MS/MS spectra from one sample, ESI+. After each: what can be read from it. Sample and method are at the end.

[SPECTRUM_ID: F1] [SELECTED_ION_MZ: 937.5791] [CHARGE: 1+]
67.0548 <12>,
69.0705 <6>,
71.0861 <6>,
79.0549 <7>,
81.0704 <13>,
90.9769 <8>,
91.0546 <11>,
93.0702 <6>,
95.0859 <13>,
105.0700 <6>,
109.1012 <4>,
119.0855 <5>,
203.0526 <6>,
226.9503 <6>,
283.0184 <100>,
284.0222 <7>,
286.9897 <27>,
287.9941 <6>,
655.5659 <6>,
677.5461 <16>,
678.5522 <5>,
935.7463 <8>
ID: Probably PI 40:4, C49H87O13P, as [M+Na]+. Estimated probability 0.75. Observed at 5.5 min.
Peak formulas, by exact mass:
- 67.0548 C5H7+
- 69.0705 C5H9+
- 71.0861 C5H11+
- 79.0549 C6H7+
- 81.0704 C6H9+
- 91.0546 C7H7+
- 93.0702 C7H9+
- 95.0859 C7H11+
- 105.0700 C8H9+
- 109.1012 C8H13+
- 119.0855 C9H11+
- 203.0526 C6H12NaO6+
- 283.0184 C6H13NaO9P+

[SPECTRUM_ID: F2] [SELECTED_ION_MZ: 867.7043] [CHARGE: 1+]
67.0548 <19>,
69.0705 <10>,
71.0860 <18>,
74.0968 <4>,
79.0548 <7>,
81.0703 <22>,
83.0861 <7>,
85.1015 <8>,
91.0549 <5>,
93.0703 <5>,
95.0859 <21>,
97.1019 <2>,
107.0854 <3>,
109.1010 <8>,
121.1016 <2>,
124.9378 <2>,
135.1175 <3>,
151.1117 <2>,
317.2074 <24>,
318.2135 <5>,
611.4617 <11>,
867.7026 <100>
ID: Ion formula probably C53H96NaO7+. Estimated probability 0.61. Observed at 5.4 min.
Peak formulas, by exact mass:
- 67.0548 C5H7+
- 69.0705 C5H9+
- 71.0860 C5H11+
- 79.0548 C6H7+
- 81.0703 C6H9+
- 83.0861 C6H11+
- 85.1015 C6H13+
- 91.0549 C7H7+
- 93.0703 C7H9+
- 95.0859 C7H11+
- 97.1019 C7H13+
- 107.0854 C8H11+
- 109.1010 C8H13+
- 121.1016 C9H13+
- 135.1175 C10H15+
- 151.1117 C10H15O+
- 867.7026 C53H96NaO7+ (precursor)

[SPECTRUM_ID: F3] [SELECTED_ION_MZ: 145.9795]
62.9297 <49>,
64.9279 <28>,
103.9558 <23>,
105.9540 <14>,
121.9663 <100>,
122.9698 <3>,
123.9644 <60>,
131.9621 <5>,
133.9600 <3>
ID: Reads as inorganic or metal-containing ion. Estimated probability 0.80. Observed at 5.5 min.

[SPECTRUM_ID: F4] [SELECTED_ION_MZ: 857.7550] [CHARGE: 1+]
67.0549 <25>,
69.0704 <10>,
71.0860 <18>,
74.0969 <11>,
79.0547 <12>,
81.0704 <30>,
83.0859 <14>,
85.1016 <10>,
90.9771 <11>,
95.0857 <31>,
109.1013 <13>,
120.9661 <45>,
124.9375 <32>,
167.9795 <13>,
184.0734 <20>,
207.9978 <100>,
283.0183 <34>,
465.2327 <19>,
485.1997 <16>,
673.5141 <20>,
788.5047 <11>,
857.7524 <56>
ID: Fragments with one fitting formula: 109.1013 C8H13+, 95.0857 C7H11+, 85.1016 C6H13+, 83.0859 C6H11+, 81.0704 C6H9+, 79.0547 C6H7+, 74.0969 C4H12N+, 71.0860 C5H11+, 69.0704 C5H9+, 67.0549 C5H7+. No confident formula. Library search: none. Observed at 5.5 min.

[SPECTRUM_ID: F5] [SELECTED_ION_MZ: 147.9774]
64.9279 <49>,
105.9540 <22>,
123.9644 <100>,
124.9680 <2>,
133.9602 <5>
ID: Reads as inorganic or metal-containing ion. Estimated probability 0.80. Observed at 5.5 min.

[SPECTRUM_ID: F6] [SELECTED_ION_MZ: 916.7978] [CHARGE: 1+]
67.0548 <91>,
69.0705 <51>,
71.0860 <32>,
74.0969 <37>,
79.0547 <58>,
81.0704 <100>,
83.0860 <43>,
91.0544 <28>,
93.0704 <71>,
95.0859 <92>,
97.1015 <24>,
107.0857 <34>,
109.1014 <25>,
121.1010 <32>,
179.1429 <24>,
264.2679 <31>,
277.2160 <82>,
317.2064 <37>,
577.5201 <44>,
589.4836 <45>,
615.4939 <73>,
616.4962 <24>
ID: Ion formula probably C57H106NO7+. Estimated probability 0.53. Observed at 5.3 min.
Peak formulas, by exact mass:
- 67.0548 C5H7+
- 69.0705 C5H9+
- 71.0860 C5H11+
- 79.0547 C6H7+
- 81.0704 C6H9+
- 83.0860 C6H11+
- 91.0544 C7H7+
- 93.0704 C7H9+
- 95.0859 C7H11+
- 97.1015 C7H13+
- 107.0857 C8H11+
- 109.1014 C8H13+
- 121.1010 C9H13+
- 179.1429 C12H19O+
- 277.2160 C18H29O2+
- 577.5201 C37H69O4+
- 589.4836 C37H65O5+

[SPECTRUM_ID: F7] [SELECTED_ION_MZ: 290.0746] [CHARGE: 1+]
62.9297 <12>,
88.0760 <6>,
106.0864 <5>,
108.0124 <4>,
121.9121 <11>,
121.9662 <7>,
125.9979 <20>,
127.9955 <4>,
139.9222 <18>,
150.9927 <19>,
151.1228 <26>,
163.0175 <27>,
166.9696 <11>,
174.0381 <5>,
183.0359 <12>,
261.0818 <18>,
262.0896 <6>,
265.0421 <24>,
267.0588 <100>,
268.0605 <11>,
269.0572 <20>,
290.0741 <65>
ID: Fragments with one fitting formula: 106.0864 C4H12NO2+, 88.0760 C4H10NO+. No confident formula. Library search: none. Observed at 5.1 min.

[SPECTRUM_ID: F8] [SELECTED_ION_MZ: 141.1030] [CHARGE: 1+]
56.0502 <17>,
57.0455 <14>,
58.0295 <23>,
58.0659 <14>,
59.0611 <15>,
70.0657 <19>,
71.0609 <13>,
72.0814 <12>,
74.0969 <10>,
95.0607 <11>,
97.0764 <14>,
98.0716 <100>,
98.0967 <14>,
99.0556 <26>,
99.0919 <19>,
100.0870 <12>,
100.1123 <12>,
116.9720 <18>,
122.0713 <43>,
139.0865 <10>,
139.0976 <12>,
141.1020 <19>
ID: Ion formula probably C7H13N2O+. Estimated probability 0.51. Observed at 5.2 min.
Peak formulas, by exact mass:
- 56.0502 C3H6N+ loss of C4H7NO
- 57.0455 C2H5N2+ loss of C5H8O
- 58.0295 C2H4NO+ loss of C5H9N
- 58.0659 C3H8N+ loss of C4H5NO
- 59.0611 C2H7N2+ loss of C5H6O
- 70.0657 C4H8N+ loss of C3H5NO
- 71.0609 C3H7N2+ loss of C4H6O
- 72.0814 C4H10N+ loss of C3H3NO
- 74.0969 C4H12N+ loss of C3HNO
- 95.0607 C5H7N2+ loss of C2H6O
- 97.0764 C5H9N2+ loss of C2H4O
- 98.0967 C6H12N+ loss of HNCO
- 99.0556 C4H7N2O+ loss of C3H6
- 99.0919 C5H11N2+ loss of C2H2O
- 141.1020 C7H13N2O+ (precursor)

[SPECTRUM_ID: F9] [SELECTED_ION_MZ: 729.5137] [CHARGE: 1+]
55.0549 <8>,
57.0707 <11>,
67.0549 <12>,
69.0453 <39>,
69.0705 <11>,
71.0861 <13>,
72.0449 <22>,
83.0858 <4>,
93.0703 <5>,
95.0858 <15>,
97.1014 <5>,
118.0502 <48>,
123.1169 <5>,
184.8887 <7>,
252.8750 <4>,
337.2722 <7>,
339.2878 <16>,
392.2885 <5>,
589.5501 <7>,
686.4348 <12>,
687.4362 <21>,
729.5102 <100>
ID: Fragments with one fitting formula: 123.1169 C9H15+, 118.0502 C4H8NO3+, 97.1014 C7H13+, 95.0858 C7H11+, 93.0703 C7H9+, 83.0858 C6H11+, 72.0449 C3H6NO+, 71.0861 C5H11+, 69.0705 C5H9+, 69.0453 C3H5N2+, 67.0549 C5H7+, 55.0549 C4H7+. No confident formula. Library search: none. Observed at 5.1 min.

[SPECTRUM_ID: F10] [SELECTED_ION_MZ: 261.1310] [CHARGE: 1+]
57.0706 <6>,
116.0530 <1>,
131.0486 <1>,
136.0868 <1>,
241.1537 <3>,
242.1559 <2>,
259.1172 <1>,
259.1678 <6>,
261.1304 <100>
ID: Fragments with one fitting formula: 136.0868 C7H10N3+, 57.0706 C4H9+. No confident formula. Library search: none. Observed at 5.4 min.

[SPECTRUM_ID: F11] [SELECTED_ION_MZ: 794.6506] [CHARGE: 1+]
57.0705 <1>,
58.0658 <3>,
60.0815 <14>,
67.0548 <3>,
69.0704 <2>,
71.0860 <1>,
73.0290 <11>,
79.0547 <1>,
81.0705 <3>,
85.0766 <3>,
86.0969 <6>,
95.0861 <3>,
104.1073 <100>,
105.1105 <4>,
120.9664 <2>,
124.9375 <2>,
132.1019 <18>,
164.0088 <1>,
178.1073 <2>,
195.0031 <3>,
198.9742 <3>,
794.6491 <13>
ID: Ion formula probably C47H88NO8+. Estimated probability 0.67. Observed at 5.1 min.
Peak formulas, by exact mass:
- 60.0815 C3H10N+
- 73.0290 C3H5O2+
- 86.0969 C5H12N+
- 104.1073 C5H14NO+
- 132.1019 C6H14NO2+
- 794.6491 C47H88NO8+ (precursor)

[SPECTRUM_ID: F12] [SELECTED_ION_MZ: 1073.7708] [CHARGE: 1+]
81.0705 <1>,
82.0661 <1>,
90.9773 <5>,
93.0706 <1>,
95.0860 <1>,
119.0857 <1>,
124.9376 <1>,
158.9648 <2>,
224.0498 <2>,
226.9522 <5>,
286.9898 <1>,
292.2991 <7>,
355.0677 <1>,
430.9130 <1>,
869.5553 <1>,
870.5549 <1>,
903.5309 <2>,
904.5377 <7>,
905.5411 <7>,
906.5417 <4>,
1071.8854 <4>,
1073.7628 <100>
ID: Fragments with one fitting formula: 119.0857 C9H11+, 95.0860 C7H11+, 93.0706 C7H9+, 81.0705 C6H9+. No confident formula. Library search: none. Observed at 5.3 min.

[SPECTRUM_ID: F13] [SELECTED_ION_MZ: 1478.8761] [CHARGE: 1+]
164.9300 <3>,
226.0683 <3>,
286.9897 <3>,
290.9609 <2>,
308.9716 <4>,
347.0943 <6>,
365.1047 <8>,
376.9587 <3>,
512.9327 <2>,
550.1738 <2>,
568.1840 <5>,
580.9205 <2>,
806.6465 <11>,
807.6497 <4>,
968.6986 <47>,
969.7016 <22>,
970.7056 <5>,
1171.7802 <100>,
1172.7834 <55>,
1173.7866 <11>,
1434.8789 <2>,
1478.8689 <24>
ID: [M+Na]+ of C71H129N3O27; a weak lead is CCCCCCCCCCCCCC=CC(O)C(COC1OC(CO)C(OC2OC(CO)C(OC3OC(CO)C(O)C(O)C3NC(C)=O)C(OC3(C(=O)O)CC(O)C(NC(=O)CO)C(C(O)C(O)CO)O3)C2O)C(O)C1O)NC(=O)CCCCCCCCCCCCCCCCCCCCC or something close to it. Another ion of the same compound would help confirm this. Estimated probability 0.50. Observed at 5.6 min.

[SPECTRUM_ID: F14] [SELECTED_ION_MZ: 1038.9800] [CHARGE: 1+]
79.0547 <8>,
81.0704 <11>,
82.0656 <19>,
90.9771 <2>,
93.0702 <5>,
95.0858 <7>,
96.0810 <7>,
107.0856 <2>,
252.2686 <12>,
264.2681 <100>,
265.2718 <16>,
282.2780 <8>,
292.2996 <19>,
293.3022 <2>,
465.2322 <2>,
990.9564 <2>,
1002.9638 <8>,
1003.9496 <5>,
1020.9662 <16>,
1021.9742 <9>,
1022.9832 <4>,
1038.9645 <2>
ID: [M+H]+ of C68H127NO5; a weak lead is CCCCCC=CCC=CCCCCCCCC(=O)OCCCCCCCCCC=CCCCCCCCCCCCCCCCCCCCCC(=O)NC(CO)C(O)C=CCCCCCCCCCCCCC or something close to it. Estimated probability 0.50. Observed at 5.3 min.
Possible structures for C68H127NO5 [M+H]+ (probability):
- CCCCCC=CCC=CCCCCCCCC(=O)OCCCCCCCCCC=CCCCCCCCCCCCCCCCCCCCCC(=O)NC(CO)C(O)C=CCCCCCCCCCCCCC 0.33
- CCCCCC=CCC=CCCCCCCCCCCCC(=O)OCCCCCCCCCCCCCCC=CCCCCCCCCCCCC(=O)NC(CO)C(O)C=CCCCCCCCCCCCCC 0.06
- CCCCCC=CCC=CCCCCCCCCCC(=O)OCCCCCCCCCCCCCCC=CCCCCCCCCCCCCCC(=O)NC(CO)C(O)C=CCCCCCCCCCCCCC 0.04
- other 0.57
Peak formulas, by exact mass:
- 79.0547 C6H7+
- 81.0704 C6H9+
- 82.0656 C5H8N+
- 93.0702 C7H9+
- 95.0858 C7H11+
- 96.0810 C6H10N+
- 252.2686 C17H34N+
- 264.2681 C18H34N+
- 292.2996 C20H38N+
- 1002.9638 C68H124NO3+ loss of 2 H2O
- 1020.9662 C68H126NO4+ loss of H2O

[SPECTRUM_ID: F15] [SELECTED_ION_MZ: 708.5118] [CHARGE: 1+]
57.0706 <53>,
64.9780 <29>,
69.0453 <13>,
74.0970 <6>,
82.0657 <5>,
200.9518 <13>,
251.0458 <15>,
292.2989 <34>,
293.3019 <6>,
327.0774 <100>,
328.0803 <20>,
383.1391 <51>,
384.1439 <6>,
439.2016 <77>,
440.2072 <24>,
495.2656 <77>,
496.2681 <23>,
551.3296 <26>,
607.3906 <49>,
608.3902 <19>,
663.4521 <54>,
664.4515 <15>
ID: Fragments with one fitting formula: 74.0970 C4H12N+, 69.0453 C3H5N2+, 57.0706 C4H9+. No confident formula. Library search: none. Observed at 5.4 min.

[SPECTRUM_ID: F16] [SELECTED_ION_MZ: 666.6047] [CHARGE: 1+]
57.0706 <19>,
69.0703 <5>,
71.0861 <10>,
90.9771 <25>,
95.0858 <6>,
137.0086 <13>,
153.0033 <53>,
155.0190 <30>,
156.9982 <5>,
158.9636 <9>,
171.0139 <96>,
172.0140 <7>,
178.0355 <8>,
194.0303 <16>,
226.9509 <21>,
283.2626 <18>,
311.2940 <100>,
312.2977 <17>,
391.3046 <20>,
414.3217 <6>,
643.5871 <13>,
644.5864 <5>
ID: Likely formula C41H76O5 ([M+NH4]+, ion C41H80NO5+). Some main peaks are unassigned, so the spectrum may be mixed. Observed at 5.4 min.

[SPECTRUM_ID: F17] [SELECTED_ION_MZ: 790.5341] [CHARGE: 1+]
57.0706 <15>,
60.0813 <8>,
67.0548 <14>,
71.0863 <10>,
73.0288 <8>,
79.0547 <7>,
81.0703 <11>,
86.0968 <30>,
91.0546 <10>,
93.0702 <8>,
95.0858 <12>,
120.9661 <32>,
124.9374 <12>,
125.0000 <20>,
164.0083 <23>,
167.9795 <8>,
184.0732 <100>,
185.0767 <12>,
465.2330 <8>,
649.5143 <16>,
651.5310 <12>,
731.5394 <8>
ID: Ion formula probably C43H78NNaO8P+. Estimated probability 0.58. Observed at 5.4 min.
Peak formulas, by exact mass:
- 57.0706 C4H9+
- 60.0813 C3H10N+
- 67.0548 C5H7+
- 71.0863 C5H11+
- 73.0288 C3H5O2+
- 79.0547 C6H7+
- 81.0703 C6H9+
- 86.0968 C5H12N+
- 91.0546 C7H7+
- 93.0702 C7H9+
- 95.0858 C7H11+
- 164.0083 C2H8NNaO4P+
- 731.5394 C42H77NaO6P+ loss of CHNO2

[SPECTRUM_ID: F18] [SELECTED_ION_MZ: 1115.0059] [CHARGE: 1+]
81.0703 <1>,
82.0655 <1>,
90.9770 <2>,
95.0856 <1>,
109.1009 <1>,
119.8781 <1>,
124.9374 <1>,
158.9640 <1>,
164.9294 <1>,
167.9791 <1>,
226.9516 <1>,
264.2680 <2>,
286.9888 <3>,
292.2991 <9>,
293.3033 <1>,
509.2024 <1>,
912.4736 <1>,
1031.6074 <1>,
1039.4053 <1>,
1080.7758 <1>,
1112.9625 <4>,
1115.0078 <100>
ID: Fragments with one fitting formula: 109.1009 C8H13+, 95.0856 C7H11+, 82.0655 C5H8N+, 81.0703 C6H9+. No confident formula. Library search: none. Observed at 5.4 min.

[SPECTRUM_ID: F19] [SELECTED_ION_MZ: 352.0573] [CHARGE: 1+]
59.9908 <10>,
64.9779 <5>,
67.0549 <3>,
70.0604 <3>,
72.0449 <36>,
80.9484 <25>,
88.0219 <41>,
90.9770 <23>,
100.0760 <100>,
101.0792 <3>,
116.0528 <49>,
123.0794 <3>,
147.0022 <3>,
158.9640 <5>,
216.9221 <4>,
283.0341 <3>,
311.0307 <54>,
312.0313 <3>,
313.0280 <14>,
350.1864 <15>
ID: Candidate ion formulas, none certain: C15H12F2N3O3S+ (score 0.73, explains 61%); C18H14N3OS2+ (score 0.23, explains 59%). Assuming C15H12F2N3O3S+: assigned ions: 311.0307 C13H9F2N2O3S+, 88.0219 C3H6NS+, 72.0449 C3H6NO+, 59.9908 CH2NS+. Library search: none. Observed at 5.1 min.

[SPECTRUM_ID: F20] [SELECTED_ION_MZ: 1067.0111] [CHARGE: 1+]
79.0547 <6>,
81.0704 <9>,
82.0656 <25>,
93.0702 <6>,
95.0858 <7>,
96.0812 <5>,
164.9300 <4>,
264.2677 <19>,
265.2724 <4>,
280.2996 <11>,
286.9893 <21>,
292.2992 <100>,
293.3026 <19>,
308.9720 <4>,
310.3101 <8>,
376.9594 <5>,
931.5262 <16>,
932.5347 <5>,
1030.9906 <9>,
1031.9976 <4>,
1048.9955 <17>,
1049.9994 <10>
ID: Composition C70H132NO5+; not identified further. Observed at 5.1 min.

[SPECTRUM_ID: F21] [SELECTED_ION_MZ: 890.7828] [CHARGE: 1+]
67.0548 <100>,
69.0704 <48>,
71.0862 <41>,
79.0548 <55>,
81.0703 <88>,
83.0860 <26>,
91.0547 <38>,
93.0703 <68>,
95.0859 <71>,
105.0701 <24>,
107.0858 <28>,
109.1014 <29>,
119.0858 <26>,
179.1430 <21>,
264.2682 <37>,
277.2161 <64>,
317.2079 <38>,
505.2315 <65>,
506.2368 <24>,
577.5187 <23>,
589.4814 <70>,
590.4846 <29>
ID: Fragments with one fitting formula: 119.0858 C9H11+, 109.1014 C8H13+, 107.0858 C8H11+, 105.0701 C8H9+, 95.0859 C7H11+, 93.0703 C7H9+, 91.0547 C7H7+, 83.0860 C6H11+, 81.0703 C6H9+, 79.0548 C6H7+, 71.0862 C5H11+, 69.0704 C5H9+, 67.0548 C5H7+. No confident formula. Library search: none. Observed at 5.4 min.

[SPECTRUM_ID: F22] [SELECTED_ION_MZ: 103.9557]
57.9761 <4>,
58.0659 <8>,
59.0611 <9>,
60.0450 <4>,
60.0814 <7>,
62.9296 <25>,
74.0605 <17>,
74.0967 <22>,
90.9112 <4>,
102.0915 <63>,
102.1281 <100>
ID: No confident formula. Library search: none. Observed at 5.2 min.

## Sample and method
Mass spectrometer: Q Exactive Plus
Method: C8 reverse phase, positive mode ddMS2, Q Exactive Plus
Run type: blank
Dataset: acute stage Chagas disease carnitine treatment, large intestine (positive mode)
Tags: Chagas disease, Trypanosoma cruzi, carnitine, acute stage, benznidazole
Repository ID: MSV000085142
